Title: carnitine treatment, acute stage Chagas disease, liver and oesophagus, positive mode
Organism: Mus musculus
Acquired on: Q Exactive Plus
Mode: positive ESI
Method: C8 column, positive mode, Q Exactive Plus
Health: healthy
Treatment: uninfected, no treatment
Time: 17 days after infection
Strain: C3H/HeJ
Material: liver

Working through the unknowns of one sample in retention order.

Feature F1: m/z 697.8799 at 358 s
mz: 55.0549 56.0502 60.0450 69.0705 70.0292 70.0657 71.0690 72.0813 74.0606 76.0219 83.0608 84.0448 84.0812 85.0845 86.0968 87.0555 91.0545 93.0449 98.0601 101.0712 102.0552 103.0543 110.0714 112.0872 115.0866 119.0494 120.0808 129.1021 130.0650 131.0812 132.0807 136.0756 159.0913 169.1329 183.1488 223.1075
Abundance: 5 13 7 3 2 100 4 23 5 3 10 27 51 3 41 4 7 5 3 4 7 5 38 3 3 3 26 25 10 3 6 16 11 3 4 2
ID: By mass alone: 159.0913 C10H11N2+, 132.0807 C9H10N+, 130.0650 C9H8N+, 120.0808 C8H10N+, 103.0543 C8H7+, 102.0552 C4H8NO2+, 91.0545 C7H7+, 86.0968 C5H12N+, 84.0812 C5H10N+, 84.0448 C4H6NO+, 83.0608 C4H7N2+, 72.0813 C4H10N+, 70.0657 C4H8N+, 60.0450 C2H6NO+, 56.0502 C3H6N+. Formula: undetermined. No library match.

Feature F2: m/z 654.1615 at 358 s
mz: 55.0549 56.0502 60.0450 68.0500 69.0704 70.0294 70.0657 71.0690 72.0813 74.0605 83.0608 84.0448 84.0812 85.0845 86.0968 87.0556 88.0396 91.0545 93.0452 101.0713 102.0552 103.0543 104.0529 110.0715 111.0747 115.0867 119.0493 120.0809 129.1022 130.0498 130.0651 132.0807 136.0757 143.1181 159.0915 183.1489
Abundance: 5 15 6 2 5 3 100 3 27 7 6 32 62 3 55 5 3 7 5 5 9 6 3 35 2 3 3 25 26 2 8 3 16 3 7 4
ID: By mass alone: 159.0915 C10H11N2+, 130.0651 C9H8N+, 120.0809 C8H10N+, 103.0543 C8H7+, 102.0552 C4H8NO2+, 101.0713 C4H9N2O+, 93.0452 C5H5N2+, 91.0545 C7H7+, 87.0556 C3H7N2O+, 86.0968 C5H12N+, 84.0812 C5H10N+, 84.0448 C4H6NO+, 83.0608 C4H7N2+, 74.0605 C3H8NO+, 72.0813 C4H10N+, 70.0657 C4H8N+, 60.0450 C2H6NO+, 56.0502 C3H6N+, 55.0549 C4H7+. Candidate ion formulas, none certain: C23H32N3O19+, score 0.08. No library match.

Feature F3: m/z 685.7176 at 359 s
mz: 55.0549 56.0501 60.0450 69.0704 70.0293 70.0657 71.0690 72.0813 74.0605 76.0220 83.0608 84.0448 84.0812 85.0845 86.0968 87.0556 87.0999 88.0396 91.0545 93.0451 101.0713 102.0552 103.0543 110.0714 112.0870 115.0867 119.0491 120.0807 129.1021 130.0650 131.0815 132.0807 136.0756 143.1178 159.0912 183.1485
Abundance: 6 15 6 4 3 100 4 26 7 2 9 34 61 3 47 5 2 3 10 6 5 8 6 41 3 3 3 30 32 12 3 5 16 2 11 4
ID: By mass alone: 159.0912 C10H11N2+, 130.0650 C9H8N+, 120.0807 C8H10N+, 103.0543 C8H7+, 102.0552 C4H8NO2+, 93.0451 C5H5N2+, 91.0545 C7H7+, 86.0968 C5H12N+, 84.0812 C5H10N+, 84.0448 C4H6NO+, 83.0608 C4H7N2+, 74.0605 C3H8NO+, 72.0813 C4H10N+, 70.0657 C4H8N+, 60.0450 C2H6NO+, 56.0501 C3H6N+, 55.0549 C4H7+. Formula: undetermined. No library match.

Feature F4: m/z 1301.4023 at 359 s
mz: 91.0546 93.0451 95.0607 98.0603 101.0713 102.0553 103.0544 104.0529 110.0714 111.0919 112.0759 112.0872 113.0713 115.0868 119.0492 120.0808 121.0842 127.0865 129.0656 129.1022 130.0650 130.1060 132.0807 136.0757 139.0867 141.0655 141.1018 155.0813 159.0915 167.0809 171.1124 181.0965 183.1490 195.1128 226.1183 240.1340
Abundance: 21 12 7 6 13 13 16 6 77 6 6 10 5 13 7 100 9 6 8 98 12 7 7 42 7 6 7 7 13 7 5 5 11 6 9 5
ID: By mass alone: 159.0915 C10H11N2+, 141.0655 C6H9N2O2+, 132.0807 C9H10N+, 130.0650 C9H8N+, 129.0656 C5H9N2O2+, 120.0808 C8H10N+, 115.0868 C5H11N2O+, 113.0713 C5H9N2O+, 111.0919 C6H11N2+, 103.0544 C8H7+, 102.0553 C4H8NO2+, 101.0713 C4H9N2O+, 95.0607 C5H7N2+, 93.0451 C5H5N2+, 91.0546 C7H7+. Formula: undetermined. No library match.

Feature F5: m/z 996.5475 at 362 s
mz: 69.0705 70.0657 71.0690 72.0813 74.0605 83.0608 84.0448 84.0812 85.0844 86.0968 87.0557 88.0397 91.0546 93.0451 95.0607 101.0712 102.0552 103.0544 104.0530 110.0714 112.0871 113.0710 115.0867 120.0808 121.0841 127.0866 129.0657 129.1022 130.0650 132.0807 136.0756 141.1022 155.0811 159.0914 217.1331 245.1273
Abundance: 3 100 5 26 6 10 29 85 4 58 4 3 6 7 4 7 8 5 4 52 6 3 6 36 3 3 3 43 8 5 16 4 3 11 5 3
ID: By mass alone: 159.0914 C10H11N2+, 130.0650 C9H8N+, 120.0808 C8H10N+, 115.0867 C5H11N2O+, 103.0544 C8H7+, 102.0552 C4H8NO2+, 101.0712 C4H9N2O+, 93.0451 C5H5N2+, 91.0546 C7H7+, 86.0968 C5H12N+, 84.0812 C5H10N+, 84.0448 C4H6NO+, 83.0608 C4H7N2+, 74.0605 C3H8NO+, 72.0813 C4H10N+, 70.0657 C4H8N+. Formula: undetermined. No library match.

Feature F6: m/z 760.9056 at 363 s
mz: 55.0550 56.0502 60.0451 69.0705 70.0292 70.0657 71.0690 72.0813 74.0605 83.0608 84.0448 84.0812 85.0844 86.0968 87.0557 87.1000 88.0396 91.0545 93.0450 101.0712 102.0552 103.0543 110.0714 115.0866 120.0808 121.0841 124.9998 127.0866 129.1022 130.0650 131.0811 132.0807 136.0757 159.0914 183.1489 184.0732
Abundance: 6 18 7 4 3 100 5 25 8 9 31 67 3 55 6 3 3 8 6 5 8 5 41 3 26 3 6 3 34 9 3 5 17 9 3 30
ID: By mass alone: 159.0914 C10H11N2+, 130.0650 C9H8N+, 120.0808 C8H10N+, 102.0552 C4H8NO2+, 101.0712 C4H9N2O+, 93.0450 C5H5N2+, 91.0545 C7H7+, 87.0557 C3H7N2O+, 86.0968 C5H12N+, 84.0812 C5H10N+, 84.0448 C4H6NO+, 83.0608 C4H7N2+, 74.0605 C3H8NO+, 72.0813 C4H10N+, 70.0657 C4H8N+, 60.0451 C2H6NO+, 56.0502 C3H6N+, 55.0550 C4H7+. Formula: undetermined. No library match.

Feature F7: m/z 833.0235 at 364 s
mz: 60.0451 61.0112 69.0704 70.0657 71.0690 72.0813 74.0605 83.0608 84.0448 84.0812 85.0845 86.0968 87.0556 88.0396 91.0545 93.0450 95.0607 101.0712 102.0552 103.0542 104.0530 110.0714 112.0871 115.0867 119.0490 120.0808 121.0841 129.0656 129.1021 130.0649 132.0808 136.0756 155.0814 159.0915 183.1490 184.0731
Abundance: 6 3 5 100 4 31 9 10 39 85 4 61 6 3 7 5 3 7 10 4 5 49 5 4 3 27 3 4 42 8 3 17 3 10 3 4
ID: By mass alone: 159.0915 C10H11N2+, 130.0649 C9H8N+, 120.0808 C8H10N+, 102.0552 C4H8NO2+, 101.0712 C4H9N2O+, 93.0450 C5H5N2+, 91.0545 C7H7+, 87.0556 C3H7N2O+, 86.0968 C5H12N+, 84.0812 C5H10N+, 84.0448 C4H6NO+, 83.0608 C4H7N2+, 74.0605 C3H8NO+, 72.0813 C4H10N+, 70.0657 C4H8N+, 60.0451 C2H6NO+. Formula: undetermined. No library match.

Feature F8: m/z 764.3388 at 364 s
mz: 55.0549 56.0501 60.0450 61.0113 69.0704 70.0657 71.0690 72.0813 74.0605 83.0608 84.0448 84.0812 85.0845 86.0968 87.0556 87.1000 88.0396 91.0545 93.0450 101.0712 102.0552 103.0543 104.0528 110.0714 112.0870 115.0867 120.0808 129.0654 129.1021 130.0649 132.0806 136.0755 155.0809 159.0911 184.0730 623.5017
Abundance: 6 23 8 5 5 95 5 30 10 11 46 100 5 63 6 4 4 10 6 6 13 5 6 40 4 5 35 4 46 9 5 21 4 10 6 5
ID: By mass alone: 159.0911 C10H11N2+, 130.0649 C9H8N+, 120.0808 C8H10N+, 103.0543 C8H7+, 102.0552 C4H8NO2+, 101.0712 C4H9N2O+, 93.0450 C5H5N2+, 91.0545 C7H7+, 87.0556 C3H7N2O+, 86.0968 C5H12N+, 84.0812 C5H10N+, 84.0448 C4H6NO+, 83.0608 C4H7N2+, 74.0605 C3H8NO+, 72.0813 C4H10N+, 70.0657 C4H8N+, 69.0704 C5H9+, 60.0450 C2H6NO+, 56.0501 C3H6N+, 55.0549 C4H7+. Formula: undetermined. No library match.

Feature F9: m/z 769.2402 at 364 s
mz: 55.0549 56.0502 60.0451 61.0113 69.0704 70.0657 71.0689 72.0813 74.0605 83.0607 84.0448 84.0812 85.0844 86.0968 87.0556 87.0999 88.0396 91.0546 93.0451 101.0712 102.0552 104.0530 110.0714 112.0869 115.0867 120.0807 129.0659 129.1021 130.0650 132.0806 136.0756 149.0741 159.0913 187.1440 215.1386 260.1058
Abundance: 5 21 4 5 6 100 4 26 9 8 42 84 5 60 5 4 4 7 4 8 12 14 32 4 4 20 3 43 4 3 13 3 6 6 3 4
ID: By mass alone: 159.0913 C10H11N2+, 120.0807 C8H10N+, 102.0552 C4H8NO2+, 101.0712 C4H9N2O+, 91.0546 C7H7+, 87.0556 C3H7N2O+, 86.0968 C5H12N+, 84.0812 C5H10N+, 84.0448 C4H6NO+, 83.0607 C4H7N2+, 74.0605 C3H8NO+, 72.0813 C4H10N+, 70.0657 C4H8N+, 69.0704 C5H9+, 56.0502 C3H6N+, 55.0549 C4H7+. Formula: undetermined. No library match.

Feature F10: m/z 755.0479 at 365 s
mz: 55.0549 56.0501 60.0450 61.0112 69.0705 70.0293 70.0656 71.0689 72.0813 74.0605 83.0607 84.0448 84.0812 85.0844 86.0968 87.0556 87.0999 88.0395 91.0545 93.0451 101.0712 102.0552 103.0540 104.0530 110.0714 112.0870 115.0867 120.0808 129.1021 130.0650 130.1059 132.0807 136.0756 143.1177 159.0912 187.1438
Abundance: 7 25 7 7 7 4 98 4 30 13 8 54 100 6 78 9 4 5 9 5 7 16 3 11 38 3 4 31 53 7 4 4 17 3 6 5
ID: By mass alone: 159.0912 C10H11N2+, 130.0650 C9H8N+, 120.0808 C8H10N+, 102.0552 C4H8NO2+, 101.0712 C4H9N2O+, 91.0545 C7H7+, 87.0556 C3H7N2O+, 86.0968 C5H12N+, 84.0812 C5H10N+, 84.0448 C4H6NO+, 83.0607 C4H7N2+, 74.0605 C3H8NO+, 72.0813 C4H10N+, 70.0656 C4H8N+, 69.0705 C5H9+, 60.0450 C2H6NO+, 56.0501 C3H6N+, 55.0549 C4H7+. Formula: undetermined. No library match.

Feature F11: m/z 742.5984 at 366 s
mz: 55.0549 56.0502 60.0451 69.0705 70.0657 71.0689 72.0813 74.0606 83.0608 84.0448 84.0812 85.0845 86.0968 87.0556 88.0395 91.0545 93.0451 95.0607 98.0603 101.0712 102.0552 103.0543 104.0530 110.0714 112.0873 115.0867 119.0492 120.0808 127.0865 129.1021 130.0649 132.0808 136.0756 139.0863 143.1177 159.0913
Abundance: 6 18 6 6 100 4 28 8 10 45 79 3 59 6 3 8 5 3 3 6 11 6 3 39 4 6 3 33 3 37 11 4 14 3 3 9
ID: By mass alone: 159.0913 C10H11N2+, 130.0649 C9H8N+, 120.0808 C8H10N+, 115.0867 C5H11N2O+, 103.0543 C8H7+, 102.0552 C4H8NO2+, 101.0712 C4H9N2O+, 93.0451 C5H5N2+, 91.0545 C7H7+, 87.0556 C3H7N2O+, 86.0968 C5H12N+, 84.0812 C5H10N+, 84.0448 C4H6NO+, 83.0608 C4H7N2+, 74.0606 C3H8NO+, 72.0813 C4H10N+, 70.0657 C4H8N+, 69.0705 C5H9+, 60.0451 C2H6NO+, 56.0502 C3H6N+, 55.0549 C4H7+. Formula: undetermined. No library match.

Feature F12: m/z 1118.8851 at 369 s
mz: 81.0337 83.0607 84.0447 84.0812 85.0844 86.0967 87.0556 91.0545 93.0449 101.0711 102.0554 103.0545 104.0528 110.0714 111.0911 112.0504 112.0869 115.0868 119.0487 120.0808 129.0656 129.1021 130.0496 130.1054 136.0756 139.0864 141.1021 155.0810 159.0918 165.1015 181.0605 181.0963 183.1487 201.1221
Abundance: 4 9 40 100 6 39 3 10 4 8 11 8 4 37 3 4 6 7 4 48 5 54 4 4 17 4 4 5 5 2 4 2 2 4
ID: By mass alone: 129.0656 C5H9N2O2+, 120.0808 C8H10N+, 115.0868 C5H11N2O+, 112.0869 C5H10N3+, 103.0545 C8H7+, 102.0554 C4H8NO2+, 101.0711 C4H9N2O+, 91.0545 C7H7+, 86.0967 C5H12N+, 84.0812 C5H10N+, 84.0447 C4H6NO+, 83.0607 C4H7N2+. Formula: undetermined. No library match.

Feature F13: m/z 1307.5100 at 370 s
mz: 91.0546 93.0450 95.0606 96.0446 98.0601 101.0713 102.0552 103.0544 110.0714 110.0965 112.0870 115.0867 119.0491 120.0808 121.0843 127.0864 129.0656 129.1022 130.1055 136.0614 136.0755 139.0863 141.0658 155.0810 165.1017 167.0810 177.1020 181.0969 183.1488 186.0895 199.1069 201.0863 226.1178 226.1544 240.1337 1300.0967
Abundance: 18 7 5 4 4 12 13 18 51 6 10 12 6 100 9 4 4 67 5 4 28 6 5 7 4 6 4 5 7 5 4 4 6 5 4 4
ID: By mass alone: 141.0658 C6H9N2O2+, 120.0808 C8H10N+, 115.0867 C5H11N2O+, 110.0965 C7H12N+, 103.0544 C8H7+, 102.0552 C4H8NO2+, 101.0713 C4H9N2O+, 93.0450 C5H5N2+, 91.0546 C7H7+. Formula: undetermined. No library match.

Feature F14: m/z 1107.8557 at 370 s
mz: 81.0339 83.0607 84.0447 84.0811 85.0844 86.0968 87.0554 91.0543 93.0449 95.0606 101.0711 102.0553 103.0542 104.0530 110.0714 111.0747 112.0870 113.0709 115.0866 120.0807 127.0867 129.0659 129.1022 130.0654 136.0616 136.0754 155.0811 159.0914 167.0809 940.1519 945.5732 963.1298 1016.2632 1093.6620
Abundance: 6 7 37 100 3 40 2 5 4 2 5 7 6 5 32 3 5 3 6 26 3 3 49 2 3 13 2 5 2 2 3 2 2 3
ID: By mass alone: 159.0914 C10H11N2+, 120.0807 C8H10N+, 115.0866 C5H11N2O+, 103.0542 C8H7+, 102.0553 C4H8NO2+, 86.0968 C5H12N+, 84.0811 C5H10N+, 84.0447 C4H6NO+, 83.0607 C4H7N2+, 81.0339 C5H5O+. Formula: undetermined. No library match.

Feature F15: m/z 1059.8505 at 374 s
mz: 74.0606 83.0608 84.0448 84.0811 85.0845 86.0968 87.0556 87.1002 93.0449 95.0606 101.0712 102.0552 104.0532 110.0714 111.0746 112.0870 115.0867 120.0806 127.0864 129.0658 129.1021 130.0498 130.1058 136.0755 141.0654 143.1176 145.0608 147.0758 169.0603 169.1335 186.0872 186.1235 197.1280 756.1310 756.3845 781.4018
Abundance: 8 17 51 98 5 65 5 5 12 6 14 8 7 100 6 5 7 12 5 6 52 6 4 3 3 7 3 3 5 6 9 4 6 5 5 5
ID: By mass alone: 169.0603 C7H9N2O3+, 130.0498 C5H8NO3+, 129.0658 C5H9N2O2+, 120.0806 C8H10N+, 115.0867 C5H11N2O+, 102.0552 C4H8NO2+, 101.0712 C4H9N2O+, 95.0606 C5H7N2+, 93.0449 C5H5N2+, 86.0968 C5H12N+, 84.0811 C5H10N+, 84.0448 C4H6NO+, 83.0608 C4H7N2+, 74.0606 C3H8NO+. Formula: undetermined. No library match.

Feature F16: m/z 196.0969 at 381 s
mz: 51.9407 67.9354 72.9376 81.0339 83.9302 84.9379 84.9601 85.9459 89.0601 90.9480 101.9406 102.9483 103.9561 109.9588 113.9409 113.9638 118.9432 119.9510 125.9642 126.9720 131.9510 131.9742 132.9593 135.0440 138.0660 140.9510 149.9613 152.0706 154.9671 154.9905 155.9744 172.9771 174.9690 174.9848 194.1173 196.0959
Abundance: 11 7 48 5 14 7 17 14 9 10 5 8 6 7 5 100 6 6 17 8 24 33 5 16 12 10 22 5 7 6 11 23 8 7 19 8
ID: Ion formula probably C10H14NO3+. Much of the strong signal is not assigned to this ion.

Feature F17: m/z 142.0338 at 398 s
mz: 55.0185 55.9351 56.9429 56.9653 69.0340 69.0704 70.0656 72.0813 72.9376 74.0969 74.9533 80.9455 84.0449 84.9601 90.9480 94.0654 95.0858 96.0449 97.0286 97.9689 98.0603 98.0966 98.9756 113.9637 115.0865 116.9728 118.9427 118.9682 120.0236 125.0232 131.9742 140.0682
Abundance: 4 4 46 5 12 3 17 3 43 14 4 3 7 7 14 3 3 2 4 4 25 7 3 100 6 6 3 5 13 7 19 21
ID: By mass alone: 84.0449 C4H6NO+, 70.0656 C4H8N+, 69.0340 C4H5O+. Formula: undetermined. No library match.
